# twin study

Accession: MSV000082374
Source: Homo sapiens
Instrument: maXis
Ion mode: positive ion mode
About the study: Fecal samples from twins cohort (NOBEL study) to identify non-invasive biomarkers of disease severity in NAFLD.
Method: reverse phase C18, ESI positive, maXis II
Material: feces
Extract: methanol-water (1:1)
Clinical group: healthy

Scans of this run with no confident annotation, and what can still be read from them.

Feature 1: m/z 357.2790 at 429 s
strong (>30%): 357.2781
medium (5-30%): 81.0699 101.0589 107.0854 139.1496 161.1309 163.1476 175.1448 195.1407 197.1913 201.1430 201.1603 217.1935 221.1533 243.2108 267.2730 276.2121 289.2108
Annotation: Composition C24H37O2+; not identified further. This scan alone may not settle the call.

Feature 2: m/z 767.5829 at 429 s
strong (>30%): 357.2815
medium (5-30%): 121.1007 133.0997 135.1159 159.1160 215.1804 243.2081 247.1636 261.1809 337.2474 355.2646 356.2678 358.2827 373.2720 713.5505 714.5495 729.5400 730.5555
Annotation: Composition C48H79O7+; not identified further. This scan alone may not settle the call.

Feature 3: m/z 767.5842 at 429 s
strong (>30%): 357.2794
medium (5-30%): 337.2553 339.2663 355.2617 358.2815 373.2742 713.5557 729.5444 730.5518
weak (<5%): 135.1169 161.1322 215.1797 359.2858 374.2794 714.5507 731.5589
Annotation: Ion formula probably C48H79O7+. This scan alone may not settle the call.

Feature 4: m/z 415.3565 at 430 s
strong (>30%): 151.0744 [C9H11O2+]
medium (5-30%): 95.0823 125.1295 152.0798 176.0793 177.0876 191.1083 273.2201 [C19H29O+ (loss of C9H18O)] 305.2426
weak (<5%): 153.0857 273.1950
Annotation: Ion formula probably C28H47O2+. This scan alone may not settle the call.
Candidates for C28H46O2 [M+H]+, with the chance of each: dehydro-gamma-tocopherol, Cc1c(O)cc2c(c1C)OC(C)(CCCC(C)CCCC(C)CCCC(C)C)C=C2, p=10% | CC(=CCCC1(C)CCc2cc(O)c(C)c(C)c2O1)CCCC(C)CCCC(C)C, p=6% | CC(C)=CCCC(C)CCCC(C)CCCC1(C)CCc2cc(O)c(C)c(C)c2O1, p=6% | CC(=CCCC(C)CCCC1(C)CCc2c(C)c(O)cc(C)c2O1)CCCC(C)C, p=4% | CC(=CCCC(C)CCCC1(C)CCc2cc(O)c(C)c(C)c2O1)CCCC(C)C, p=4% | other, p=70%

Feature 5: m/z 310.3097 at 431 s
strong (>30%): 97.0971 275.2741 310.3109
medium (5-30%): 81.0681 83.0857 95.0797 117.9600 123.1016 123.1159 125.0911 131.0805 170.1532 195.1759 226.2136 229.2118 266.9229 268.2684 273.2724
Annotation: Low-mass fragments fit 170.1532 C10H20NO+, 123.1159 C9H15+, 83.0857 C6H11+.

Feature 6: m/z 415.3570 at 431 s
strong (>30%): 151.0747 [C9H11O2+]
medium (5-30%): 80.9440 93.0708 105.0704 119.0866 121.0962 125.0914 151.9881 152.0801 157.0989 161.1326 [C12H17+] 174.1002 179.0651 188.1144 191.1052 [C12H15O2+] 205.1240 253.1868 255.2078
Annotation: Ion formula probably C28H47O2+. Likely class: Prenol lipids.
Candidates for C28H46O2 [M+H]+, with the chance of each: CC(C)=CCCC(C)CCCC(C)CCCC1(C)CCc2cc(O)c(C)c(C)c2O1, p=7% | CC(=CCCC1(C)CCc2cc(O)c(C)c(C)c2O1)CCCC(C)CCCC(C)C, p=7% | CC(C)=CCCC(C)CCCC(C)CCCC1(C)CCc2c(C)c(O)cc(C)c2O1, p=5% | CC(=CCCC(C)CCCC1(C)CCc2cc(O)c(C)c(C)c2O1)CCCC(C)C, p=4% | other, p=77%

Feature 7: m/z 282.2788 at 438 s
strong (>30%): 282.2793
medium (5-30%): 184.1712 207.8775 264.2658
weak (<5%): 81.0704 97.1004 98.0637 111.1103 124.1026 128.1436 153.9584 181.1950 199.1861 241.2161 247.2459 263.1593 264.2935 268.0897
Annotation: Ion formula probably C18H36NO+.

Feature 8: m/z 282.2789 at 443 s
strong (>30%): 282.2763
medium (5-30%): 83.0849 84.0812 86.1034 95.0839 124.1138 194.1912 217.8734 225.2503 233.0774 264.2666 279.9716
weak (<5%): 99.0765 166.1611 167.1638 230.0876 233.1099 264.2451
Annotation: C18H36NO+; most likely C18H35NO as [M+H]+. No structure assigned.

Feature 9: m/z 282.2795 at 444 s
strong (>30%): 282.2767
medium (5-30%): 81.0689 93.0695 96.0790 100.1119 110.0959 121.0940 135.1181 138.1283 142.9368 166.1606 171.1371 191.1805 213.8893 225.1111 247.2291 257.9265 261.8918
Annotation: Composition C18H36NO+; not identified further. This scan alone may not settle the call.

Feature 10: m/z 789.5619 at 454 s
strong (>30%): 789.5616 [C48H78NaO7+ precursor]
medium (5-30%): 357.2798 358.2856 [C24H38O2+•] 397.2716 [C26H37O3+] 415.2823 [C26H39O4+] 416.2868
weak (<5%): 91.0556 148.0104 152.0671 163.1426 207.0666 332.3438 339.2248 383.1395 398.2705 433.2945 [C26H41O5+] 469.4098 733.5592
Annotation: Ion formula probably C48H78NaO7+.
Candidates for C48H78O7 [M+Na]+, with the chance of each: CC(CCC(=O)OC1CCC2(C)C(C1)CC(O)C1C2CCC2(C)C(C(C)CCC(=O)O)CCC12)C1CCC2C3C(O)CC4CC(O)CCC4(C)C3CCC12C, p=7% | CC(CCC(=O)O)C1CCC2C3C(O)CC4CC(OC(=O)CCC(C)C5CCC6C7CCC8CC(O)CCC8(C)C7CC(O)C56C)CCC4(C)C3CCC12C, p=5% | CC(CCC(=O)OC1CCC2(C)C(CCC3C2CC(O)C2(C)C(C(C)CCC(=O)O)CCC32)C1)C1CCC2C3CCC4CC(O)CCC4(C)C3CC(O)C12C, p=5% | CC(CCC(=O)OC1CC2C(CCC3CC(O)CCC32C)C2CCC(C(C)CCC(=O)O)C12C)C1CCC2C3CCC4CC(O)CCC4(C)C3CC(O)C12C, p=5% | other, p=78%

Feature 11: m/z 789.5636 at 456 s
strong (>30%): 789.5645 [C48H78NaO7+ precursor]
medium (5-30%): 357.2806 397.2727 [C26H37O3+] 415.2837 [C26H39O4+] 416.2826
weak (<5%): 145.0813 148.1215 209.1469 216.9867 358.2838 376.2982 398.2876 399.2962 433.2921 434.3045 525.2668 729.5873 787.5556
Annotation: Ion formula probably C48H78NaO7+.

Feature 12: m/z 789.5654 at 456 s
strong (>30%): 789.5645 [C48H78NaO7+ precursor]
medium (5-30%): 397.2728 [C26H37O3+] 415.2819 [C26H39O4+] 787.5470
weak (<5%): 147.1171 148.0049 201.1493 313.1599 [C14H26NaO6+] 357.2824 358.2840 388.1133 398.2815 [C26H38O3+•] 413.2709 416.2788 433.2904 [C24H42NaO5+] 733.5724 787.4993 788.0180
Annotation: Ion formula probably C48H78NaO7+. This scan alone may not settle the call.
Candidates for C48H78O7 [M+Na]+, with the chance of each: CC(CCC(=O)O)C1CCC2C3C(O)CC4CC(OC(=O)CCC(C)C5CCC6C7CCC8CC(O)CCC8(C)C7CC(O)C56C)CCC4(C)C3CCC12C, p=3% | CC(CCC(=O)OC1CCC2(C)C(C1)CC(O)C1C2CCC2(C)C(C(C)CCC(=O)O)CCC12)C1CCC2C3C(O)CC4CC(O)CCC4(C)C3CCC12C, p=3% | CC(CCC(=O)OC1CCC2(C)C(CCC3C2CC(O)C2(C)C(C(C)CCC(=O)O)CCC32)C1)C1CCC2C3CCC4CC(O)CCC4(C)C3CC(O)C12C, p=3% | CC(CCC(=O)OC1CC2C(CCC3CC(O)CCC32C)C2CCC(C(C)CCC(=O)O)C12C)C1CCC2C3CCC4CC(O)CCC4(C)C3CC(O)C12C, p=3% | other, p=88%

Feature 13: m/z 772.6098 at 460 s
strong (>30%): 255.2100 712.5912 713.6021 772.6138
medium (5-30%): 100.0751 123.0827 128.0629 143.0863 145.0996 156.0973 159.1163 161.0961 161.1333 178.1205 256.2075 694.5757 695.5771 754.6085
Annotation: Low-mass fragments fit 159.1163 C12H15+, 100.0751 C5H10NO+.

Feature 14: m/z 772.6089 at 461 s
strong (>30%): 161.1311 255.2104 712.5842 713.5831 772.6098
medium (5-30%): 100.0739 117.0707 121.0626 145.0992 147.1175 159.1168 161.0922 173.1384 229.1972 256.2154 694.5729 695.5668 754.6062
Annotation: Mass differences fit C2H4O2 to 712.5842. Low-mass fragments fit 173.1384 C7H17N4O+, 161.1311 C12H17+.

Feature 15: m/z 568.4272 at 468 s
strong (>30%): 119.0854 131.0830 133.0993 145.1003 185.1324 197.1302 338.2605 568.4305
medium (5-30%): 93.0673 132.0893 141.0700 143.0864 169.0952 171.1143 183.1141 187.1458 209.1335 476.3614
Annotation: Low-mass fragments fit 145.1003 C11H13+, 119.0854 C9H11+.

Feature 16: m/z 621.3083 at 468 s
strong (>30%): 621.3076 [C37H41N4O5+ precursor]
medium (5-30%): 387.1561 [C25H23O4+] 402.1823 [C29H24NO+] 403.1916 431.1888 434.2508 445.2053 446.2133 447.2173 459.2210 460.2264 [C32H30NO2+ (loss of C5H11N3O3)] 461.2332 505.2203 [C31H29N4O3+ (loss of C6H12O2)] 533.2501 [C33H33N4O3+ (loss of C4H8O2)] 534.2637 [C35H36NO4+ (loss of C2H5N3O)] 561.2923 562.2906 593.2704 [C35H37N4O5+ (loss of C2H4)]
Annotation: Ion formula probably C37H41N4O5+. This scan alone may not settle the call.
Candidates for C37H40N4O5 [M+H]+, with the chance of each: C=Cc1c(C)c2cc3nc(c4c5[nH]c(cc6nc(cc1[nH]2)C(C)=C6CC)c(C)c5C(=C)C4(O)C(=O)OC)C(CCC(=O)OCC)C3, p=24% | other, p=76%

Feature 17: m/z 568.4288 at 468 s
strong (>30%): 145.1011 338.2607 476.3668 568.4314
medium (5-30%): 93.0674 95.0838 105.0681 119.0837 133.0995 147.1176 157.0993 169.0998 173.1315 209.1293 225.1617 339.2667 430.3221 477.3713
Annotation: Low-mass fragments fit 173.1315 C13H17+, 169.0998 C13H13+, 145.1011 C11H13+.

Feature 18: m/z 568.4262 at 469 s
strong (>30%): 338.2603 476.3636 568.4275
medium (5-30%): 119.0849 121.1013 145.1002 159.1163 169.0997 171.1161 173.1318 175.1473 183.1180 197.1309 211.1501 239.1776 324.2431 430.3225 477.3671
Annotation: Low-mass fragments fit 173.1318 C13H17+, 171.1161 C13H15+, 169.0997 C13H13+, 159.1163 C12H15+, 145.1002 C11H13+, 121.1013 C9H13+, 119.0849 C9H11+.

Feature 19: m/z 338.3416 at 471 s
strong (>30%): 338.3414 [C22H44NO+ precursor]
medium (5-30%): 83.0853 [C6H11+] 125.1331 296.2968 303.3031 [C22H39+ (loss of H2O + NH3)] 321.3157 322.3153
weak (<5%): 95.0849 [C7H11+] 97.0652 [C6H9O+] 97.1005 [C7H13+] 100.0746 [C5H10NO+] 111.1166 [C8H15+] 128.1055 [C7H14NO+] 177.1628 [C13H21+ (loss of C9H23NO)] 184.1692 [C11H22NO+ (loss of C11H22)] 198.1889 212.2018 226.2151 [C14H28NO+ (loss of C8H16)]
Annotation: Composition C22H44NO+; not identified further. This scan alone may not settle the call.

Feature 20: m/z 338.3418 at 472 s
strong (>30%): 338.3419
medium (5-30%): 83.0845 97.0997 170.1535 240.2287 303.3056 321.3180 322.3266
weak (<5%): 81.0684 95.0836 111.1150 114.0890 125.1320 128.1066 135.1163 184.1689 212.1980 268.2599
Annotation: Composition C22H44NO+; not identified further. This scan alone may not settle the call.

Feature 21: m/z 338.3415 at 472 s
strong (>30%): 338.3417 [C22H44NO+ precursor]
medium (5-30%): 303.3054 321.3151 [C22H41O+ (loss of NH3)]
weak (<5%): 83.0842 [C6H11+] 95.0856 [C7H11+] 97.0995 100.0746 [C5H10NO+] 111.1181 135.1151 139.1498 149.1303 156.1381 [C9H18NO+ (loss of C13H26)] 177.1635 [C13H21+ (loss of C9H23NO)] 212.2006 [C13H26NO+ (loss of C9H18)] 226.2119 240.2355 254.2518 322.3187
Annotation: Tentatively the lipid FA 22:1 amide (C22H43NO, [M+H]+). This scan alone may not settle the call.

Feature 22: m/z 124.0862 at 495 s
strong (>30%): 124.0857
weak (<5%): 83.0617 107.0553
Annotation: Composition C6H10N3+; not identified further. This scan alone may not settle the call.

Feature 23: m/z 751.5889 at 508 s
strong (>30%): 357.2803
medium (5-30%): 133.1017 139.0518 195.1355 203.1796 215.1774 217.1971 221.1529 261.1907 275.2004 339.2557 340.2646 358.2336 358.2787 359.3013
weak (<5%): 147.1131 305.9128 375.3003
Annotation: Ion formula probably C48H79O6+. This scan alone may not settle the call.

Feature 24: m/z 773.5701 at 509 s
strong (>30%): 415.2823 [C26H39O4+] 773.5693 [C48H78NaO6+ precursor]
medium (5-30%): 357.2834 397.2685 [C24H38NaO3+] 398.2753 [C24H39NaO3+•] 416.2831 433.2908
weak (<5%): 101.0691 149.1338 168.0372 175.1382 325.1664 340.2697 357.1631 360.3066 534.3214 674.3674 770.6180
Annotation: [M+Na]+ of C48H78O6; a weak lead is CC(CCC(=O)O)C1CCC2C3CCC4CC(OC(=O)CCC(C)C5CCC6C7CCC8CC(O)CCC8(C)C7CC(O)C56C)CCC4(C)C3CCC12C or something close to it. Another ion of the same compound would help confirm this.

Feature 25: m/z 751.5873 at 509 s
strong (>30%): 357.2768 [C24H37O2+]
medium (5-30%): 81.0683 107.0854 [C8H11+] 109.0999 [C8H13+] 135.1152 [C10H15+] 149.1307 161.1312 [C12H17+] 163.1471 [C12H19+] 175.1473 [C13H19+] 177.1600 275.2019 339.2684 341.2971 358.2848 [C24H38O2+•] 359.2933 [C24H39O2+] 715.5680 716.5724
weak (<5%): 121.1031
Annotation: C48H79O6+; most likely C48H78O6 as [M+H]+. No structure assigned.
Candidates for C48H78O6 [M+H]+, with the chance of each: CC(CCC(=O)O)C1CCC2C3CCC4CC(OC(=O)CCC(C)C5CCC6C7CC(O)C8CC(O)CCC8(C)C7CCC56C)CCC4(C)C3CCC12C, p=12% | CC(CCC(=O)OC1CCC2(C)C(CCC3C2CC(O)C2(C)C(C(C)CCC(=O)O)CCC32)C1)C1CCC2C3CCC4CC(O)CCC4(C)C3CCC12C, p=9% | CC(CCC(=O)O)C1CCC2C3CCC4CC(OC(=O)CCC(C)C5CCC6C7CCC8CC(O)CCC8(C)C7CC(O)C56C)CCC4(C)C3CCC12C, p=8% | CC(CCC(=O)OC1CCC2(C)C(C1)CC(O)C1C2CCC2(C)C(C(C)CCC(=O)O)CCC12)C1CCC2C3CCC4CC(O)CCC4(C)C3CCC12C (in silico), p=6% | CC(CCC(=O)O)C1CCC2C3CCC4CC(OC(=O)CCC(C)C5CCC6C7C(O)CC8CC(O)CCC8(C)C7CCC56C)CCC4(C)C3CCC12C, p=5% | other, p=60%
